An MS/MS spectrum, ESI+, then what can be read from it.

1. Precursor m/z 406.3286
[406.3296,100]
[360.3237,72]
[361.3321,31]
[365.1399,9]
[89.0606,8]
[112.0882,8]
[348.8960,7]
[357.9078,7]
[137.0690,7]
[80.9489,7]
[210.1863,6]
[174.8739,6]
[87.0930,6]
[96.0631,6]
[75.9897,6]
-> C23H45NNaO3+; most likely C23H45NO3 as [M+Na]+. No structure assigned. A better scan would help confirm this. Estimated probability 0.71. Observed at 7.3 min.
Chance of each structure for C23H45NO3 [M+Na]+: Serinolamide A, CCCCCCCCCCCCCC=CCCC(=O)N(C)C(CO)COC 0.11; 11-(dodecanoylamino)undecanoic acid, CCCCCCCCCCCC(=O)NCCCCCCCCCCC(=O)O 0.03; other 0.86
Assigned peaks: 210.1863: C13H24NO+; 360.3237: C22H43NNaO+; 406.3296: C23H45NNaO3+ precursor

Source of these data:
Listed for the study as a whole: Homo sapiens, environmental samples
MS platform: Orbitrap (Q-Exactive)
Preparation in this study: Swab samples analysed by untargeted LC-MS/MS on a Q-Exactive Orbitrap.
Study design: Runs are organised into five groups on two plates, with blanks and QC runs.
Sample metadata: material: swab
MassIVE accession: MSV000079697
